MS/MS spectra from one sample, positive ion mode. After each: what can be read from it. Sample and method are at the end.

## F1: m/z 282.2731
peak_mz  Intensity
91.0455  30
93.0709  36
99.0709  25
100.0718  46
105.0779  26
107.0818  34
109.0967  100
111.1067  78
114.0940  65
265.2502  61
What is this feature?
Unassigned. Retention time: 1141 s.

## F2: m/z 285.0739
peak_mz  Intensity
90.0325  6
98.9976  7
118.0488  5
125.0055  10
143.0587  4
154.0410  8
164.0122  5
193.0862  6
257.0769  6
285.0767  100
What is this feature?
Low-mass fragments fit 118.0488 C4H8NO3+. Retention time: 1174 s.

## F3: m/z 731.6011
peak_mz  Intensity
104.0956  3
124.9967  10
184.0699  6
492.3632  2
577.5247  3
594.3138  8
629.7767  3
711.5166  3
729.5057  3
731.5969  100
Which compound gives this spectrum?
Ion formula probably C41H84N2O6P+. Retention time: 1176 s.

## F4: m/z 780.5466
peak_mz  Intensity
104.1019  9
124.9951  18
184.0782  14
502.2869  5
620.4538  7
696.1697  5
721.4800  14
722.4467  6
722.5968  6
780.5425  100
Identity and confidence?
Ion formula probably C44H79NO8P+. Retention time: 1195 s.

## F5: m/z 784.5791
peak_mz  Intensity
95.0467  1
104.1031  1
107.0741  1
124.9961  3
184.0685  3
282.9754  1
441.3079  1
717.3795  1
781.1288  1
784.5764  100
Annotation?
Ion formula probably C44H83NO8P+. Retention time: 1200 s.

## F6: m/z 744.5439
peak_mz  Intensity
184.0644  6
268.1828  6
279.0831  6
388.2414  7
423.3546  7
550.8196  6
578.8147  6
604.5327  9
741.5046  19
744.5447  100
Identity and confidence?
Ion formula probably C41H79NO8P+. A better scan would help confirm this. Retention time: 1232 s.

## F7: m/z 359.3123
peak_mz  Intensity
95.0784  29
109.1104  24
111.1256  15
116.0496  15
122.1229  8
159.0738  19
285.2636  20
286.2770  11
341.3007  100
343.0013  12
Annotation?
Losses from the precursor: H2O to 341.3007. Candidate ion formulas, none certain: C21H43O4+ (18% of fragment height). If right, neutral C21H42O4, [M+H]+. Retention time: 1242 s.

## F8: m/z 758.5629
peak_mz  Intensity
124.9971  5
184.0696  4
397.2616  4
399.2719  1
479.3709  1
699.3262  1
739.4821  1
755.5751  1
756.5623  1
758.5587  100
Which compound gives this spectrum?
Ion formula probably C42H81NO8P+. Retention time: 1260 s.

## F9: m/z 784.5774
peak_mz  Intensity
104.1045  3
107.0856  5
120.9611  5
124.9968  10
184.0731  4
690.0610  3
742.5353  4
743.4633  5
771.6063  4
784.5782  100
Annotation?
Ion formula probably C44H83NO8P+. Retention time: 1268 s.

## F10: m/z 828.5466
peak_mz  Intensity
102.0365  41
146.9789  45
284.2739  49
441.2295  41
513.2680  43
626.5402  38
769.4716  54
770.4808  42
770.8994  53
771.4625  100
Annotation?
Ion formula probably C46H80NNaO8P+. This ion alone may not settle the call. Retention time: 1270 s.

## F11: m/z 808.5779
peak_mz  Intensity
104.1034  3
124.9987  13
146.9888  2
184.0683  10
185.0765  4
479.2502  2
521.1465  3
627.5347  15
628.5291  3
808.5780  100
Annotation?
Ion C46H83NO8P+, likely [M+H]+ of C46H82NO8P; structure open. Retention time: 1288 s.

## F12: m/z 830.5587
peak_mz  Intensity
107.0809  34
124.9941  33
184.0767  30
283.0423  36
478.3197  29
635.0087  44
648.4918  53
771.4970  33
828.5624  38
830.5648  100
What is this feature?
Ion formula probably C46H82NNaO8P+. This ion alone may not settle the call. Retention time: 1289 s.

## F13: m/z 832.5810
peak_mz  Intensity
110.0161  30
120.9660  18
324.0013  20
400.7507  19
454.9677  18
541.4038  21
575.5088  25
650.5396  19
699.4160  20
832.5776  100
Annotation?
Ion formula probably C48H83NO8P+. A better scan would help confirm this. Retention time: 1311 s.

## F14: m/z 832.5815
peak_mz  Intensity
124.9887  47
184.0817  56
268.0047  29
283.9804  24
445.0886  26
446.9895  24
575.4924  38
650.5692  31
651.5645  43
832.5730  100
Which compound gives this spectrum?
Ion formula probably C48H83NO8P+. A better scan would help confirm this. Retention time: 1314 s.

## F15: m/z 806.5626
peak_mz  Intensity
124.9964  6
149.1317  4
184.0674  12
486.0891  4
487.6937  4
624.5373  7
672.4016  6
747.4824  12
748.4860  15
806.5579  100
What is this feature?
Tentatively the lipid PC 38:6 (C46H80NO8P, [M+H]+). Retention time: 1316 s.

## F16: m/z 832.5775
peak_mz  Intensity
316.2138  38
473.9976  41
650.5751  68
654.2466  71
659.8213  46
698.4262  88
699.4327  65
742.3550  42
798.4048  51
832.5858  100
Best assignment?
Ion formula probably C48H83NO8P+. A better scan would help confirm this. Some main peaks are unassigned, so the spectrum may be mixed. Retention time: 1324 s.

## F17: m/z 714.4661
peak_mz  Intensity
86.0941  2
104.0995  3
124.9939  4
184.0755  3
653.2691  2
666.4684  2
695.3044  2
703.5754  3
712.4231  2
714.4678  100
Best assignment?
Tentatively the lipid PS O-32:4 (C38H68NO9P, [M+H]+). Retention time: 1366 s.

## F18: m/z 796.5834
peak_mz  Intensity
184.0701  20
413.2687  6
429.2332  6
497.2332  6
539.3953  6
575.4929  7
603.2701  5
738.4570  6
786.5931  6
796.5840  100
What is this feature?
Ion formula probably C45H83NO8P+. Retention time: 1369 s.

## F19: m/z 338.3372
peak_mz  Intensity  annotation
95.0785  16
97.0925  5
100.0733  8
121.0959  7
269.2675  5
303.3007  27  C22H39+ (H2O + NH3 lost)
304.3004  9  C21H38N+ (CH6O lost)
321.3133  33  C22H41O+ (NH3 lost)
322.3136  8
338.3372  100  C22H44NO+ precursor
Best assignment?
Ion C22H44NO+, likely [M+H]+ of C22H43NO; structure open. A better scan would help confirm this. (p = 0.72). Retention time: 1373 s.

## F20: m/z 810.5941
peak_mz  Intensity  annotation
109.0994  10  C8H13+
117.0703  9  C9H9+
184.0721  33  C5H15NO4P+
341.2884  10
412.0073  9
627.5272  100
628.5471  34
768.5396  13
804.5353  10
810.5932  80  C46H85NO8P+ precursor
Best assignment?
Tentatively the lipid PC 38:4 (C46H85NO8P, [M]+). (p = 0.68). Retention time: 1389 s.

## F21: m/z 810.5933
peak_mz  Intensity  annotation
119.0863  10  C9H11+
184.0904  11
253.1875  8
341.3074  10
342.2919  12
425.3150  8
627.5262  100
628.5291  24
804.5741  8
810.5925  90  C46H85NO8P+ precursor
Identity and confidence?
Tentatively the lipid PC 38:4 (C46H84NO8P, [M+H]+). A better scan would help confirm this. (p = 0.68). Retention time: 1403 s.

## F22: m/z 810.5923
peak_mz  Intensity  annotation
109.1084  10
124.9914  32
184.0882  7
264.2701  7  C18H34N+
341.2956  9
374.2634  8
596.6845  8
627.5278  100
628.5276  36  C40H70NO4+
810.5907  69  C46H85NO8P+ precursor
Identity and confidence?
Tentatively the lipid PC O-38:5;O (C46H84NO8P, [M+H]+). A better scan would help confirm this. (p = 0.53). Retention time: 1406 s.

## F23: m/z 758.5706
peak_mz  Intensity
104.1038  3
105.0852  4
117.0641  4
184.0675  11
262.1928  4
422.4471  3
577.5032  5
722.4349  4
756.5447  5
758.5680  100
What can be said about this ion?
Ion formula probably C42H81NO8P+. A better scan would help confirm this. Retention time: 1411 s.

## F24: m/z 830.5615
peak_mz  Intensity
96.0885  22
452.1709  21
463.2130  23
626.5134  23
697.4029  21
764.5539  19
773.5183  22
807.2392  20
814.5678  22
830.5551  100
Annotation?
Ion formula probably C46H82NNaO8P+. This ion alone may not settle the call. Retention time: 1425 s.

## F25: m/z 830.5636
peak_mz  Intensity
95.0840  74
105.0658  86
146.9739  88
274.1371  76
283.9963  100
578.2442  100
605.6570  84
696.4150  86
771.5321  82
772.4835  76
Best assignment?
Ion formula probably C46H82NNaO8P+. This ion alone may not settle the call. Retention time: 1434 s.

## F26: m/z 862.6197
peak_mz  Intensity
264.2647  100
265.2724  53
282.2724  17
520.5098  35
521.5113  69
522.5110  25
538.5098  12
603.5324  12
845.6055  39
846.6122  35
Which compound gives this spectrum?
Composition C46H88NO13+; not identified further. Retention time: 1437 s.

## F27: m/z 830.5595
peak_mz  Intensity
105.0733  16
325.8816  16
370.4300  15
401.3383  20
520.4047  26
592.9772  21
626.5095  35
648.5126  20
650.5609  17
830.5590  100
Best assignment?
Tentatively the lipid PC 38:5 (C46H82NO8P, [M+Na]+). This ion alone may not settle the call. (p = 0.55). Retention time: 1437 s.

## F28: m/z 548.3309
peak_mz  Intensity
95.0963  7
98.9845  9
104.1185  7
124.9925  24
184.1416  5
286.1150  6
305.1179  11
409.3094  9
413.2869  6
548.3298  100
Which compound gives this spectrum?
Low-mass fragments fit 104.1185 C4H14N3+. Retention time: 1443 s.

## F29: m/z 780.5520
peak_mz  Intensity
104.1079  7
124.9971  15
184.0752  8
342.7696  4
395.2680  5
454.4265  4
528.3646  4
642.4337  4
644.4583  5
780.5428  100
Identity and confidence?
Ion formula probably C44H79NO8P+. Retention time: 1447 s.

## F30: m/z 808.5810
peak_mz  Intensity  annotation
98.9776  3
104.1046  7
124.9996  3  C2H6O4P+
184.0730  11  C5H15NO4P+
335.1961  3
493.3151  3
627.5240  7
749.5023  3  C43H74O8P+ (C3H9N lost)
752.5516  3  C43H79NO7P+ (C3H4O lost)
808.5751  100  C46H83NO8P+ precursor
What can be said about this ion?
Tentatively the lipid PC 38:5 (C46H82NO8P, [M+H]+). (p = 0.64). Retention time: 1449 s.

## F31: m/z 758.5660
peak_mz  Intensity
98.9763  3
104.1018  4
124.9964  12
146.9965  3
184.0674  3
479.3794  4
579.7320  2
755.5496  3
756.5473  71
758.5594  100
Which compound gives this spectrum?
Ion formula probably C42H81NO8P+. Retention time: 1450 s.

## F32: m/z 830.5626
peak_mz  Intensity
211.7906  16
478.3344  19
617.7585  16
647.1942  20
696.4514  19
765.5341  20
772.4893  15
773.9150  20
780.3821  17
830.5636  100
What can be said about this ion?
Ion formula probably C46H82NNaO8P+. This ion alone may not settle the call. Retention time: 1453 s.

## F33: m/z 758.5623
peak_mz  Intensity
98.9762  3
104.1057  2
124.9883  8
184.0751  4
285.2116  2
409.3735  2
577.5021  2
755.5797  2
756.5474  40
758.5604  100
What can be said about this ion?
Ion formula probably C42H81NO8P+. A better scan would help confirm this. Retention time: 1464 s.

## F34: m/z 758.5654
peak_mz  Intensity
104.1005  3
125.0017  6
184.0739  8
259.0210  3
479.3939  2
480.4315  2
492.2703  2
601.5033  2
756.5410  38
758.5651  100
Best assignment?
Ion formula probably C42H81NO8P+. Retention time: 1466 s.

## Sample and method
Sample origin: Homo sapiens
MS platform: micrOTOF-Q II
Preparation in this study: Venous blood extracted with acetonitrile-methanol (1:1); reverse phase C18 LC, electrospray positive mode on a micrOTOF-Q II.
Study design: Hospitalized patients with moderate or severe COVID-19 were enrolled in a randomized trial of chloroquine plus placebo versus chloroquine plus colchicine. Blood samples were profiled by LC-MS metabolomics to describe the clinical profile and systemic inflammation.
Sample: clinical group: COVID-19 (SARS-CoV-2), hospitalized; extract: acetonitrile-methanol (1:1); material: blood; method: reverse phase C18, ESI positive, micrOTOF-Q II
Study: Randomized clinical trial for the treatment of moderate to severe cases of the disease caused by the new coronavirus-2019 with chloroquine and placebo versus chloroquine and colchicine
